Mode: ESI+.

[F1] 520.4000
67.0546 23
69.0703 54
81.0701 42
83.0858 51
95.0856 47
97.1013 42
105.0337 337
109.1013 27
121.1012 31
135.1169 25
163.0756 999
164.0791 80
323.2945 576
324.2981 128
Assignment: Likely formula C31H50O5 ([M+NH4]+, ion C31H54NO5+). Estimated probability 0.76. It comes off at 6.1 min.
Possible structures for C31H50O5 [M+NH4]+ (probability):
  CCCCCCCCC=CCCCCCCCC(=O)OCC(C)OCC(C)OC(=O)c1ccccc1 (in silico) (9%)
  CCCCCCCCC=CCCCCCCCC(=O)OC(C)COC(C)COC(=O)c1ccccc1 (in silico) (6%)
  something else (85%)

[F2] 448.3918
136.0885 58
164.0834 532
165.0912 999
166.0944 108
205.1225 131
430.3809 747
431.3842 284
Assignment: Precursor loses H2O to 430.3809. Ranked ion formulas (unconfirmed): C25H55NO3P+ 0.15. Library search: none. It comes off at 6.1 min.

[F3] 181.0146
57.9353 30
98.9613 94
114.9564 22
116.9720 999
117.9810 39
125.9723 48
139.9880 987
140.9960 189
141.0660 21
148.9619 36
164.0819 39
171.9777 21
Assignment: Likely inorganic or metal-containing ion. Estimated probability 0.80. It comes off at 6.2 min.

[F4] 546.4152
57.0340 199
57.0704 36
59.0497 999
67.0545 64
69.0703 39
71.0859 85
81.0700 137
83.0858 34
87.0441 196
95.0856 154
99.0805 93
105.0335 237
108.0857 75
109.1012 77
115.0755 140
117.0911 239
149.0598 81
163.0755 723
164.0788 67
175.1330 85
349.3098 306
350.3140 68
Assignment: Small ions: 87.0441 C4H7O2+, 59.0497 C3H7O+, 57.0340 C3H5O+. Ranked ion formulas (unconfirmed): C33H56NO5+ 0.72. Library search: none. It comes off at 6.2 min.

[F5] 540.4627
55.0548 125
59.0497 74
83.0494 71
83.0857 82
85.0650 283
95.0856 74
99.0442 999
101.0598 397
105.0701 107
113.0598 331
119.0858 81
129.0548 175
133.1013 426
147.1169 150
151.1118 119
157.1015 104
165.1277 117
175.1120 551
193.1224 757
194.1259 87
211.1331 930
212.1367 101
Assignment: Best ion formula, uncertain: C32H62NO5+. Estimated probability 0.58. It comes off at 6.2 min.

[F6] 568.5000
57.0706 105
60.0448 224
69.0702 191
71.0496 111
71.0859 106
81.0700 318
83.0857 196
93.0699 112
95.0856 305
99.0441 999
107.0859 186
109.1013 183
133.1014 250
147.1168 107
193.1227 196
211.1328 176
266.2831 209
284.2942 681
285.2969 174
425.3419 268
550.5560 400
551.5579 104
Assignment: Small ions: 95.0856 C7H11+, 81.0700 C6H9+, 60.0448 C2H6NO+. No confident formula. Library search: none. It comes off at 6.2 min.

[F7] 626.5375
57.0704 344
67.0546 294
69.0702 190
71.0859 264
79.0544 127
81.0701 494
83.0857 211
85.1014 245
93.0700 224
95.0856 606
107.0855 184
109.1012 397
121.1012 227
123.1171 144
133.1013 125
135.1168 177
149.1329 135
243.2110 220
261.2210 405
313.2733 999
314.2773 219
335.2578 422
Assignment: Best ion formula, uncertain: C37H72NO6+. It comes off at 6.2 min.

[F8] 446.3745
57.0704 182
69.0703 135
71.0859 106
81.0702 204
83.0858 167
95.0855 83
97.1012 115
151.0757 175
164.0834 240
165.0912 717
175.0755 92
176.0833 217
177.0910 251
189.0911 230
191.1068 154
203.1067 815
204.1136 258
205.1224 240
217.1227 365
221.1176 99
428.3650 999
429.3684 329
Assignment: Precursor loses H2O to 428.3650. Small ions: 83.0858 C6H11+, 81.0702 C6H9+, 57.0704 C4H9+. Ranked ion formulas (unconfirmed): C27H48N3O2+ 0.88; C26H53ClNO2+ 0.10. The first would be C27H47N3O2 as [M+H]+. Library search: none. It comes off at 6.2 min.

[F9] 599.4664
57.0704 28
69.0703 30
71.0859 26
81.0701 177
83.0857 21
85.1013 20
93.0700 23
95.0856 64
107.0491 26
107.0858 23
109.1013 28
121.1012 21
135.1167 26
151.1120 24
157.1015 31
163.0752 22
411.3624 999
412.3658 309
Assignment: Likely formula C38H62O5 ([M+H]+, ion C38H63O5+). Likely class: Steroids and steroid derivatives. Estimated probability 0.78. It comes off at 6.2 min.
Possible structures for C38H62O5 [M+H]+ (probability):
  CCC(CCC(C)C1CCC2C3C(=O)C=C4CC(OC(=O)CCCCCCCC(=O)O)CCC4(C)C3CCC12C)C(C)C (in silico) (13%)
  CCCCCCCCCCCCC=CC12C(=O)OC3(C)OC4(C)OC(=O)C(=CC1CCCCCCCCCCCC)C4C32 (6%)
  something else (81%)

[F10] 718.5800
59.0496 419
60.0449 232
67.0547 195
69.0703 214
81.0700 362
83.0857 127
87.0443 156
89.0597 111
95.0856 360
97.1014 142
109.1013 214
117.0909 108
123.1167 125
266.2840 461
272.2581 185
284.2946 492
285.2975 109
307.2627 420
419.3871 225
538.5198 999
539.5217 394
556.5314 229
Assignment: Precursor loses C6H12O6 to 538.5198. Best ion formula, uncertain: C40H80NO9+. This scan alone may not settle the call. Estimated probability 0.68. It comes off at 6.2 min.

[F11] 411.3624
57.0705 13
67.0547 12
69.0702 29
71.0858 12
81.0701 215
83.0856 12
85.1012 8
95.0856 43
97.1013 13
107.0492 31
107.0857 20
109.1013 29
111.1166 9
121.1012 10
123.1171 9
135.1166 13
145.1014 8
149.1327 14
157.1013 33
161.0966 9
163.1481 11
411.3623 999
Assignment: Likely formula C29H46O ([M+H]+, ion C29H47O+). Likely class: Steroids and steroid derivatives. Estimated probability 0.80. It comes off at 6.3 min.
Possible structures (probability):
  Stigmasta-3,5-dien-7-one, CCC(CCC(C)C1CCC2C3C(=O)C=C4C=CCCC4(C)C3CCC12C)C(C)C as [M+H]+ (32%)
  CCC(CCC(C)C1CCC2C3C(=O)C=C4CC(O)CCC4(C)C3CCC12C)C(C)C as [M+H-H2O]+ (6%)
  Stigmasta-4,6-dien-3-one, CCC(CCC(C)C1CCC2C3C=CC4=CC(=O)CCC4(C)C3CCC12C)C(C)C as [M+H]+ (4%)
  something else (58%)

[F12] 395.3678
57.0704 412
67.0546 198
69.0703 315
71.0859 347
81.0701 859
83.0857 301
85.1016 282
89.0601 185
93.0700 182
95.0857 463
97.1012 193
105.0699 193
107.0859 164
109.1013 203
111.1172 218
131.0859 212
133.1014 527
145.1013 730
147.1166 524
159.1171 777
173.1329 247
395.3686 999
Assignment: Likely formula C29H50O2 ([M+H-2H2O]+, ion C29H47+). Likely class: Steroids and steroid derivatives. Estimated probability 0.86. It comes off at 6.3 min.

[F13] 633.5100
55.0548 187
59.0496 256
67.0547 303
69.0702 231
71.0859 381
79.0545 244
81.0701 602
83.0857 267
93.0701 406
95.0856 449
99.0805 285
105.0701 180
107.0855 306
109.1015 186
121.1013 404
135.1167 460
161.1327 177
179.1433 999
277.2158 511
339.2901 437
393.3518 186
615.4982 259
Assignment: Precursor loses H2O to 615.4982. Best ion formula, uncertain: C39H69O6+. It comes off at 6.3 min.

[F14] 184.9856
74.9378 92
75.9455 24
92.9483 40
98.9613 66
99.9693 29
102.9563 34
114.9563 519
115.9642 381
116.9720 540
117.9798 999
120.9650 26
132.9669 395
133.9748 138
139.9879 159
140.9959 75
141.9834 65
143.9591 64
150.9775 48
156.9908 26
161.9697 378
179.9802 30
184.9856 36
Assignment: Likely inorganic or metal-containing ion. Estimated probability 0.80. It comes off at 6.3 min.

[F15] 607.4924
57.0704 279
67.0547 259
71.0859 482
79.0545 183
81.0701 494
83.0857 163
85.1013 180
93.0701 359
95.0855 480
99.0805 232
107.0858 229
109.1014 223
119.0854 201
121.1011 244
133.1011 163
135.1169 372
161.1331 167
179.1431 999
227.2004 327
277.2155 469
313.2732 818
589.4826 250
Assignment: Precursor loses H2O to 589.4826. Best ion formula, uncertain: C37H67O6+. It comes off at 6.3 min.

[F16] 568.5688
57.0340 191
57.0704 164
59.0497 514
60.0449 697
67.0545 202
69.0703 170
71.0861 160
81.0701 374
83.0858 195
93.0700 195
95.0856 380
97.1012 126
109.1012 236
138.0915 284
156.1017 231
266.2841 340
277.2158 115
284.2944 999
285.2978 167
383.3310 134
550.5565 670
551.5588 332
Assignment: Precursor loses H2O to 550.5565. Probably Cer 36:0;O2, C36H73NO3, as [M+H]+. Estimated probability 0.78. It comes off at 6.3 min.

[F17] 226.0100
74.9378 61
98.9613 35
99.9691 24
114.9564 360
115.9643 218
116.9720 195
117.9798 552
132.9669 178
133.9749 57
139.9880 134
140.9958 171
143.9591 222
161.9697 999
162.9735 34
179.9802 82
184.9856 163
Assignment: Likely inorganic or metal-containing ion. Estimated probability 0.80. It comes off at 6.3 min.

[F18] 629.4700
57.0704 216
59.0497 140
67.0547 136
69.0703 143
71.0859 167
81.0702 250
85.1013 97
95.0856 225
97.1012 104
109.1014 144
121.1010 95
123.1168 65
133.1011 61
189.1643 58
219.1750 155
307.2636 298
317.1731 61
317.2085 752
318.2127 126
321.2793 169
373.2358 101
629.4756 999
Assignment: Small ions: 95.0856 C7H11+, 81.0702 C6H9+, 57.0704 C4H9+. No confident formula. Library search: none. It comes off at 6.3 min.

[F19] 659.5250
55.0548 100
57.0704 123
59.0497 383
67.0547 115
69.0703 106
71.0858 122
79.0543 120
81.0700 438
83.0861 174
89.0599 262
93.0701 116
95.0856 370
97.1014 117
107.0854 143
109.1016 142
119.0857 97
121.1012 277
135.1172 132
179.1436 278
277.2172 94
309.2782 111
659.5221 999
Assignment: Best ion formula, uncertain: C41H71O6+. Estimated probability 0.52. It comes off at 6.3 min.

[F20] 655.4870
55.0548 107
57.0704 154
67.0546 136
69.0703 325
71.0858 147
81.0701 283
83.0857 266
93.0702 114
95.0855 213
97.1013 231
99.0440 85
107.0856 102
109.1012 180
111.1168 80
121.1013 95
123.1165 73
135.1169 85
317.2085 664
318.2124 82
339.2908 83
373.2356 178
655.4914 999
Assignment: Best ion formula, uncertain: C39H68NaO6+. It comes off at 6.3 min.

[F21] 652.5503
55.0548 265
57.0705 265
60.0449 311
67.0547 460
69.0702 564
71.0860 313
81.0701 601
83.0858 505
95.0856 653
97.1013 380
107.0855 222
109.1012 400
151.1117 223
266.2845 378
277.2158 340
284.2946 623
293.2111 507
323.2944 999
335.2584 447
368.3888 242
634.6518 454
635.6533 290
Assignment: Best ion formula, uncertain: C39H74NO6+. Estimated probability 0.84. It comes off at 6.3 min.

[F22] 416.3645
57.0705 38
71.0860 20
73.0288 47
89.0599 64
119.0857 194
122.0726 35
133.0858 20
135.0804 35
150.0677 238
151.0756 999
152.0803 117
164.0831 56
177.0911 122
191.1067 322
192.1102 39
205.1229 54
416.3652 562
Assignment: Small ions: 119.0857 C9H11+, 89.0599 C4H9O2+. No confident formula. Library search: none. It comes off at 6.4 min.

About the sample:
Species: Homo sapiens
Instrument: Q Exactive
Sample: extract: ethanol-water (9:1); time: day 6; material: feces; method: C18 reverse phase, positive ESI, Q Exactive
